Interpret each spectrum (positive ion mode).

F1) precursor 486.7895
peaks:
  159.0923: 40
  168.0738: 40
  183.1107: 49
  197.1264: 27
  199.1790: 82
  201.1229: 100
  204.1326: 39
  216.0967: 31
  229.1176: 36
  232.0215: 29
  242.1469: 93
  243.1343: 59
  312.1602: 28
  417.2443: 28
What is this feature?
No formula scored well. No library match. RT = 3.2 min

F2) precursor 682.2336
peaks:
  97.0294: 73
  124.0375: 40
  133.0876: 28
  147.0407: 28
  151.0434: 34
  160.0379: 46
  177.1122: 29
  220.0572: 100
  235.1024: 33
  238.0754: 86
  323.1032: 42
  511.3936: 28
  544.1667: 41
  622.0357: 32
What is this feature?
Best ion formula, uncertain: C31H40NO16+. This scan alone may not settle the call. RT = 4.3 min

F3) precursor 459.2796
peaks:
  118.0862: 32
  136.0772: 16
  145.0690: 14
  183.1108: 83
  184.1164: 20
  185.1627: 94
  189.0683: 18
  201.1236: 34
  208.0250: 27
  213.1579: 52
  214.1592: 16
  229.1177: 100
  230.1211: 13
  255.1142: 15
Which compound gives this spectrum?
Low-mass fragments fit 118.0862 C5H12NO2+. No formula scored well. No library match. RT = 3.3 min

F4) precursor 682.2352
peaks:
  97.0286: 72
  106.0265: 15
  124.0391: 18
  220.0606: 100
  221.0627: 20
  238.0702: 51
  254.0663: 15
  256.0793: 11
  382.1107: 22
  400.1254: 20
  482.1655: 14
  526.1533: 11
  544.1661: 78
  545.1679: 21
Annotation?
Ion C31H40NO16+, likely [M+H]+ of C31H39NO16; structure open. Estimated probability 0.81. RT = 4.3 min.
Peaks:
- m/z 97.0286 C5H5O2+
- m/z 124.0391 C6H6NO2+
- m/z 220.0606 C11H10NO4+
- m/z 238.0702 C11H12NO5+
- m/z 254.0663 C11H12NO6+
- m/z 256.0793 C11H14NO6+
- m/z 382.1107 C17H20NO9+
- m/z 482.1655 C22H28NO11+
- m/z 526.1533 C23H28NO13+ loss of C8H12O3
- m/z 544.1661 C23H30NO14+ loss of C8H10O2

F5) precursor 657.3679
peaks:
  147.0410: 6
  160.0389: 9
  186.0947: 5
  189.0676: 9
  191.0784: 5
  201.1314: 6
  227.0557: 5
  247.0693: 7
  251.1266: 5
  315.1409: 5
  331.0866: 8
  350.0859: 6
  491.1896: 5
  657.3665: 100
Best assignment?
Best ion formula, uncertain: C28H58NaO15+. Another ion of the same compound would help confirm this. RT = 4.2 min

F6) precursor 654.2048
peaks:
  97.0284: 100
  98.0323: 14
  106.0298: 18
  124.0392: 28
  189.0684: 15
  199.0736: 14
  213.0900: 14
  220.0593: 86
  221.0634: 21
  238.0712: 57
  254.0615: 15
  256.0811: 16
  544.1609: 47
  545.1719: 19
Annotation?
Best ion formula, uncertain: C29H36NO16+. Estimated probability 0.59. RT = 3.5 min.
Peaks:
- m/z 97.0284 C5H5O2+
- m/z 124.0392 C6H6NO2+
- m/z 189.0684 C15H9+
- m/z 199.0736 C13H11O2+
- m/z 213.0900 C14H13O2+
- m/z 220.0593 C11H10NO4+
- m/z 238.0712 C11H12NO5+
- m/z 256.0811 C11H14NO6+
- m/z 545.1719 C23H31NO14+•

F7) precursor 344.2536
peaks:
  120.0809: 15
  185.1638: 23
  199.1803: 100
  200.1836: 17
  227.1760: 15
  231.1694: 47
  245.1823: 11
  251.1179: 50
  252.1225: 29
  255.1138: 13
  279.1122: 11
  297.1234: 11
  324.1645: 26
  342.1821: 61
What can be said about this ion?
Best ion formula, uncertain: C17H34N3O4+. This scan alone may not settle the call. RT = 3.7 min

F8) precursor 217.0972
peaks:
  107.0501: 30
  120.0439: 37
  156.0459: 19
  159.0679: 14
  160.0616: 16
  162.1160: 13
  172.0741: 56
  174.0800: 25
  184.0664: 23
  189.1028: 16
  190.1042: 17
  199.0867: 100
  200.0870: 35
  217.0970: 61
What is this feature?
Ion formula C12H13N2O2+; adduct and structure open. RT = 3.9 min

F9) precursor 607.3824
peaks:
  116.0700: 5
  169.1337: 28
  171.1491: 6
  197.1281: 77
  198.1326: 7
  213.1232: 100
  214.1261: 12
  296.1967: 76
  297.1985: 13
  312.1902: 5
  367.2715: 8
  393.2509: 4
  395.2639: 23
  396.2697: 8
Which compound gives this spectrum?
Tentatively CC(C)C(NC(=O)C1CCCN1)C(=O)NC(C(=O)NC(C(=O)N1CCCC1C(=O)N1CCCC1C(=O)O)C(C)C)C(C)C or a related isomer (C30H50N6O7, [M+H]+). Class: Polypeptides. Estimated probability 0.64. RT = 3.5 min.
Peaks:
- m/z 116.0700 C5H10NO2+
- m/z 169.1337 C9H17N2O+
- m/z 171.1491 C9H19N2O+
- m/z 197.1281 C10H17N2O2+
- m/z 213.1232 C10H17N2O3+
- m/z 296.1967 C15H26N3O3+
- m/z 312.1902 C15H26N3O4+
- m/z 395.2639 C20H35N4O4+
Chance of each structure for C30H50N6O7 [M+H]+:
- CC(C)C(NC(=O)C1CCCN1)C(=O)NC(C(=O)NC(C(=O)N1CCCC1C(=O)N1CCCC1C(=O)O)C(C)C)C(C)C (0.64)
- CC(C)C(N)C(=O)N1CCCC1C(=O)NC(C(=O)NC(C(=O)N1CCCC1C(=O)N1CCCC1C(=O)O)C(C)C)C(C)C (in silico) (0.04)
- something else (0.32)

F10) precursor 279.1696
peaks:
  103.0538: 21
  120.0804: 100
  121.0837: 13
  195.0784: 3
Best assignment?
Tentatively 2-[[(2S)-2-amino-3-phenylpropanoyl]amino]hexanoic acid, CCCCC(NC(=O)C(N)Cc1ccccc1)C(=O)O or a related isomer (C15H22N2O3, [M+H]+). Class: Carboxylic acids and derivatives. Estimated probability 0.52. RT = 3.4 min.
Peaks:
- m/z 103.0538 C8H7+ loss of C7H16N2O3
- m/z 120.0804 C8H10N+ loss of C7H13NO3

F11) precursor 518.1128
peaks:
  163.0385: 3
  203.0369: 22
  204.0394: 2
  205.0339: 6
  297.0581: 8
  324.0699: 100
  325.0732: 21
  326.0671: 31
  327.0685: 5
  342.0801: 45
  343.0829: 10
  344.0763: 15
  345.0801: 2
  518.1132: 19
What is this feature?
Tentatively 1-hydroxymidazolam beta-glucuronide, O=C(O)C1OC(OCc2ncc3n2-c2ccc(Cl)cc2C(c2ccccc2F)=NC3)C(O)C(O)C1O or a related isomer (C24H21ClFN3O7, [M+H]+). Class: Benzodiazepines. Estimated probability 0.67. RT = 4.5 min.
Peaks:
- m/z 205.0339 C7H9O7+
- m/z 297.0581 C17H11ClFN2+
- m/z 342.0801 C18H14ClFN3O+ loss of C6H8O6
- m/z 344.0763 C17H14NO7+ loss of C7H8ClFN2
- m/z 518.1132 C24H22ClFN3O7+ (precursor)
Chance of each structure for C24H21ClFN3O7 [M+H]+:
- 1-hydroxymidazolam beta-glucuronide, O=C(O)C1OC(OCc2ncc3n2-c2ccc(Cl)cc2C(c2ccccc2F)=NC3)C(O)C(O)C1O (0.67)
- 4-hydroxymidazolam beta-glucuronide, Cc1ncc2n1-c1ccc(Cl)cc1C(c1ccccc1F)=NC2OC1OC(C(=O)O)C(O)C(O)C1O (0.05)
- something else (0.28)

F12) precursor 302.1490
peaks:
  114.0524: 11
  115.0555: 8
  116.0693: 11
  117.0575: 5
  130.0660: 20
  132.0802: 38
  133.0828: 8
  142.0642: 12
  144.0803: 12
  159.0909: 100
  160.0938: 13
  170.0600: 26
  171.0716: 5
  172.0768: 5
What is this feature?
[M+H]+ of C16H19N3O3; probably trp-pro, NC(Cc1c[nH]c2ccccc12)C(=O)N1CCCC1C(=O)O or a near isomer. Estimated probability 0.83. RT = 3.2 min.
Peaks:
- m/z 116.0693 C5H10NO2+ loss of C11H10N2O
- m/z 132.0802 C9H10N+ loss of C7H10N2O3
- m/z 142.0642 C10H8N+ loss of C6H12N2O3
- m/z 144.0803 C10H10N+ loss of C6H10N2O3
- m/z 159.0909 C10H11N2+ loss of C6H9NO3
- m/z 170.0600 C11H8NO+ loss of C5H12N2O2
Chance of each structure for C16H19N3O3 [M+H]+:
- trp-pro, NC(Cc1c[nH]c2ccccc12)C(=O)N1CCCC1C(=O)O (0.83)
- something else (0.17)

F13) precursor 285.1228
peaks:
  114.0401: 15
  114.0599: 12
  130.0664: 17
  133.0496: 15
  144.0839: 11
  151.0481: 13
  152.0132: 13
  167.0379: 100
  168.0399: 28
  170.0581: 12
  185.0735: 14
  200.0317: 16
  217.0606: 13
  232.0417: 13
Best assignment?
Best ion formula, uncertain: C16H17N2O3+. Another ion of the same compound would help confirm this. Some main peaks are unassigned, so the spectrum may be mixed. RT = 3.2 min

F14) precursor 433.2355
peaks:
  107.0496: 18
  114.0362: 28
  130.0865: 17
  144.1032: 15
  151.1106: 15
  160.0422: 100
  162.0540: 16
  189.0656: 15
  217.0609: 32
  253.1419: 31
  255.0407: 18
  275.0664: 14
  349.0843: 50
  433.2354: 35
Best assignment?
Best ion formula, uncertain: C20H37N2O6S+. This scan alone may not settle the call. Estimated probability 0.72. RT = 4.0 min.
Peaks:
- m/z 107.0496 C7H7O+
- m/z 114.0362 C5H8NS+
- m/z 130.0865 C6H12NO2+
- m/z 151.1106 C10H15O+
- m/z 160.0422 C6H10NO2S+
- m/z 162.0540 C9H8NO2+
- m/z 189.0656 C10H9N2O2+
- m/z 217.0609 C11H9N2O3+
- m/z 253.1419 C14H21O4+ loss of C6H16N2O2S
- m/z 433.2354 C20H37N2O6S+ (precursor)

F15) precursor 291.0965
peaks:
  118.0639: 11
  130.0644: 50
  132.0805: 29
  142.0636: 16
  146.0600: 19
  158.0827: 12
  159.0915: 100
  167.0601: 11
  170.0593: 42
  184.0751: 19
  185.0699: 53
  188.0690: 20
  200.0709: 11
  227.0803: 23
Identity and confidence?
[M+H]+ of C14H14N2O5; best candidate, uncertain: Malonyltryptophan, O=C(O)CC(=O)NC(Cc1c[nH]c2ccccc12)C(=O)O. Class: Carboxylic acids and derivatives. Estimated probability 0.66. RT = 3.8 min.
Peaks:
- m/z 118.0639 C8H8N+ loss of C6H7NO5
- m/z 130.0644 C9H8N+ loss of C5H7NO5
- m/z 132.0805 C9H10N+ loss of C5H5NO5
- m/z 142.0636 C10H8N+ loss of C4H7NO5
- m/z 146.0600 C9H8NO+ loss of C5H7NO4
- m/z 158.0827 C10H10N2+•
- m/z 159.0915 C10H11N2+ loss of C4H4O5
- m/z 167.0601 C11H7N2+ loss of C3H8O5
- m/z 170.0593 C11H8NO+ loss of C3H7NO4
- m/z 184.0751 C12H10NO+ loss of C2H5NO4
- m/z 185.0699 C11H9N2O+ loss of C3H6O4
- m/z 188.0690 C11H10NO2+ loss of C3H5NO3
- m/z 200.0709 C12H10NO2+ loss of C2H5NO3
- m/z 227.0803 C13H11N2O2+ loss of CH2O2 + H2O
Chance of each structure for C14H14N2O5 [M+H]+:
- Malonyltryptophan, O=C(O)CC(=O)NC(Cc1c[nH]c2ccccc12)C(=O)O (0.66)
- something else (0.34)

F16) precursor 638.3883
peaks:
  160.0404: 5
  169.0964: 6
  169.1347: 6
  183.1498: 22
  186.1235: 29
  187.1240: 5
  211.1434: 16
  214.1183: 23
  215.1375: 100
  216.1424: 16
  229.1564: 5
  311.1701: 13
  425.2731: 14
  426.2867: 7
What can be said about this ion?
Ion C30H52N7O8+, likely [M+H]+ of C30H51N7O8; structure open. Class: Polypeptides. Estimated probability 0.89. RT = 4.3 min.
Peaks:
- m/z 169.0964 C8H13N2O2+
- m/z 186.1235 C8H16N3O2+
- m/z 211.1434 C11H19N2O2+
- m/z 214.1183 C9H16N3O3+
- m/z 215.1375 C10H19N2O3+
- m/z 425.2731 C21H37N4O5+

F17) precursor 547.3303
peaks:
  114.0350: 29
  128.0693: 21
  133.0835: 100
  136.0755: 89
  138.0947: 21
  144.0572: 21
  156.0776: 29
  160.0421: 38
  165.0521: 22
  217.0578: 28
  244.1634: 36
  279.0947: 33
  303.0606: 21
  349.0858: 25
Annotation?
Ion formula C24H51O13+; adduct and structure open. This scan alone may not settle the call. Some main peaks are unassigned, so the spectrum may be mixed. RT = 3.9 min

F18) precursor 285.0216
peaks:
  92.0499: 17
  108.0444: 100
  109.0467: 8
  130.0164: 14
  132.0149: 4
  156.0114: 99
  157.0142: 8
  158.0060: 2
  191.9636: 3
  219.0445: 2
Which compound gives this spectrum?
[M+H]+ of C10H9ClN4O2S, probably Sulfachloropyridazine, Nc1ccc(S(=O)(=O)Nc2ccc(Cl)nn2)cc1. Class: Benzene and substituted derivatives. Estimated probability 0.90. RT = 3.5 min.
Peaks:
- m/z 92.0499 C6H6N+ from *c1ccc(N)cc1
- m/z 108.0444 C6H6NO+ loss of C4H4ClN3OS
- m/z 130.0164 C4H5ClN3+ from *Nc1ccc(Cl)nn1
- m/z 156.0114 C6H6NO2S+ from *S(=O)(=O)c1ccc(N)cc1
Chance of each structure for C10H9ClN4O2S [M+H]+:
- Sulfachloropyridazine, Nc1ccc(S(=O)(=O)Nc2ccc(Cl)nn2)cc1 (0.90)
- Sulfaclozine, Nc1ccc(S(=O)(=O)Nc2cncc(Cl)n2)cc1 (0.04)
- something else (0.06)

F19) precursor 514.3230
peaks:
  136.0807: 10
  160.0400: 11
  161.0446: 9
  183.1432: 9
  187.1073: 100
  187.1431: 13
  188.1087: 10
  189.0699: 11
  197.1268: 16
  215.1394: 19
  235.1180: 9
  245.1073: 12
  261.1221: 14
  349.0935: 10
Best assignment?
Ion C24H44N5O7+, likely [M+H]+ of C24H43N5O7; structure open. This scan alone may not settle the call. Estimated probability 0.73. RT = 3.9 min.
Peaks:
- m/z 187.1073 C8H15N2O3+
- m/z 187.1431 C9H19N2O2+
- m/z 189.0699 C15H9+
- m/z 197.1268 C10H17N2O2+
- m/z 261.1221 C14H17N2O3+

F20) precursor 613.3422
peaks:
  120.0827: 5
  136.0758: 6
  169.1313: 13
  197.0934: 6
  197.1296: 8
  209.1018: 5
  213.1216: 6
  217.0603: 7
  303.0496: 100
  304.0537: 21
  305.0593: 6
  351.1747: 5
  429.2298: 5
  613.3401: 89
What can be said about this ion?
Best ion formula, uncertain: C26H54NaO14+. Another ion of the same compound would help confirm this. RT = 4.1 min

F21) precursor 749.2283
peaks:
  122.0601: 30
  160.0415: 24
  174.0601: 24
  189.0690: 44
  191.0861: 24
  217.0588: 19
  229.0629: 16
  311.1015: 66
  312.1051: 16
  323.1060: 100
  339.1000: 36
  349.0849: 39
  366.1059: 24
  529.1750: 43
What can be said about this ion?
Ion C32H41N6O11S2+, likely [M+H]+ of C32H40N6O11S2; structure open. Estimated probability 0.88. RT = 3.5 min.
Peaks:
- m/z 122.0601 C7H8NO+
- m/z 160.0415 C6H10NO2S+
Chance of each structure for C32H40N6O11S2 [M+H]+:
- CC1(C)SC(C(NC(=O)C(NC(=O)C(NC(=O)C(N)c2ccc(O)cc2)C2NC(C(=O)O)C(C)(C)S2)c2ccc(O)cc2)C(=O)O)NC1C(=O)O (0.35)
- CC1(C)SC(CNC(=O)C(NC(=O)C(NC(=O)C(NC(=O)O)c2ccc(O)cc2)C2NC(C(=O)O)C(C)(C)S2)c2ccc(O)cc2)NC1C(=O)O (in silico) (0.06)
- CC1(C)SC(CN(C(=O)O)C(=O)C(NC(=O)C(NC(=O)C(N)c2ccc(O)cc2)C2NC(C(=O)O)C(C)(C)S2)c2ccc(O)cc2)NC1C(=O)O (in silico) (0.03)
- something else (0.56)

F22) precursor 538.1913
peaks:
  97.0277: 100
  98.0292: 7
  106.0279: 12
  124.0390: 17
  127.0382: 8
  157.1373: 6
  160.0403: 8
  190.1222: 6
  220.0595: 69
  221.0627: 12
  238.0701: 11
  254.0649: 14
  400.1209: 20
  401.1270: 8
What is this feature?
Tentatively O=C(OCC1(O)COC(OC2C(Oc3ccc(CCO)cc3)OC(CO)C(O)C2O)C1O)c1cccnc1 or a related isomer (C25H31NO12, [M+H]+). Estimated probability 0.53. RT = 3.7 min.
Peaks:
- m/z 97.0277 C5H5O2+
- m/z 106.0279 C6H4NO+
- m/z 124.0390 C6H6NO2+
- m/z 127.0382 C6H7O3+
- m/z 190.1222 C12H16NO+
- m/z 220.0595 C11H10NO4+
- m/z 238.0701 C11H12NO5+
- m/z 254.0649 C11H12NO6+
- m/z 400.1209 C17H22NO10+ loss of C8H10O2
Chance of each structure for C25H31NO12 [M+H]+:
- O=C(OCC1(O)COC(OC2C(Oc3ccc(CCO)cc3)OC(CO)C(O)C2O)C1O)c1cccnc1 (0.53)
- O=C(OCC1(O)COC(OC2C(Oc3ccc(CCO)cc3)OC(CO)C(O)C2O)C1O)c1ccccn1 (0.08)
- something else (0.39)

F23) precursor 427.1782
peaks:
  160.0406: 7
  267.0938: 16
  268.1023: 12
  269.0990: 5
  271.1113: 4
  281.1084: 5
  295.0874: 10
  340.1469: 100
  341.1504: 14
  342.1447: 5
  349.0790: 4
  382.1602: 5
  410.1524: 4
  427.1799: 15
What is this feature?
Ranked ion formulas (unconfirmed): C22H27N4O3S+ (score 0.49, explains 82%). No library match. RT = 3.7 min

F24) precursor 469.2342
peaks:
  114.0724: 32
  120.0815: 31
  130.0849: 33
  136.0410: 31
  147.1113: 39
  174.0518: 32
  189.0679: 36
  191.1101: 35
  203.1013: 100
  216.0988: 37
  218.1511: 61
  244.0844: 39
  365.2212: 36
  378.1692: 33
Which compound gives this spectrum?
Neutral losses: C3H9NO2 to 378.1692. No formula scored well. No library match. RT = 3.2 min

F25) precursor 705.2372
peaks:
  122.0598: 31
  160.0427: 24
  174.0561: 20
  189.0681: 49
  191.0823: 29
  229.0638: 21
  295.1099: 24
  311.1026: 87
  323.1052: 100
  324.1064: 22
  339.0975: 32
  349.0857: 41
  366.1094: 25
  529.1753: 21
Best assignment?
Tentatively CC1(C)SC(CNC(=O)C(NC(=O)C(NC(=O)C(N)c2ccc(O)cc2)C2NC(C(=O)O)C(C)(C)S2)c2ccc(O)cc2)NC1C(=O)O or a related isomer (C31H40N6O9S2, [M+H]+). Estimated probability 0.52. RT = 3.6 min.
Peaks:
- m/z 122.0598 C7H8NO+
- m/z 160.0427 C6H10NO2S+
Chance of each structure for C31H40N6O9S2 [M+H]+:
- CC1(C)SC(CNC(=O)C(NC(=O)C(NC(=O)C(N)c2ccc(O)cc2)C2NC(C(=O)O)C(C)(C)S2)c2ccc(O)cc2)NC1C(=O)O (0.39)
- something else (0.61)

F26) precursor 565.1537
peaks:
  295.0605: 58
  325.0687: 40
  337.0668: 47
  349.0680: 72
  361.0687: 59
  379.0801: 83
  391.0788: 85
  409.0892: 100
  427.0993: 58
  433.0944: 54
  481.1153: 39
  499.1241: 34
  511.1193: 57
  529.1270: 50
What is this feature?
Neutral losses: 3 H2O to 511.1193. No formula scored well. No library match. RT = 3.7 min

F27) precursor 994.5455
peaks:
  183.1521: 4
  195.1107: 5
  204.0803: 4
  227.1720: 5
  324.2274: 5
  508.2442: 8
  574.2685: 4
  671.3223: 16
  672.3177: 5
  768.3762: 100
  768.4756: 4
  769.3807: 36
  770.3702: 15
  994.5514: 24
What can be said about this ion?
Best ion formula, uncertain: C46H76N9O15+. Estimated probability 0.66. RT = 4.3 min.
Peaks:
- m/z 204.0803 C15H10N+
- m/z 227.1720 C8H19N8+
- m/z 324.2274 C17H30N3O3+
- m/z 994.5514 C46H76N9O15+ (precursor)

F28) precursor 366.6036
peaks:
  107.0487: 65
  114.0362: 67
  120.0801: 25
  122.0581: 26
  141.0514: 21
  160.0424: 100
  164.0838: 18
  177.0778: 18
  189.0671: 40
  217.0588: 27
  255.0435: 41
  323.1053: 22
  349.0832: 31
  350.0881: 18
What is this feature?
Low-mass fragments fit 120.0801 C8H10N+. Often a marker: 120.0801 (phenylalanine immonium); isomers are possible. No formula scored well. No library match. RT = 3.6 min

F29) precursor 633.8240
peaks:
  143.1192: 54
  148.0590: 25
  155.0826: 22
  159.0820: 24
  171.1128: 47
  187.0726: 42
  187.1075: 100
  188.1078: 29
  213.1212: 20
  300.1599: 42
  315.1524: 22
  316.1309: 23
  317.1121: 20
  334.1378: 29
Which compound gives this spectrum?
No formula scored well. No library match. RT = 3.5 min

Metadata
Listed for the study as a whole: Homo sapiens, Rattus norvegicus
Instrument: maXis
Preparation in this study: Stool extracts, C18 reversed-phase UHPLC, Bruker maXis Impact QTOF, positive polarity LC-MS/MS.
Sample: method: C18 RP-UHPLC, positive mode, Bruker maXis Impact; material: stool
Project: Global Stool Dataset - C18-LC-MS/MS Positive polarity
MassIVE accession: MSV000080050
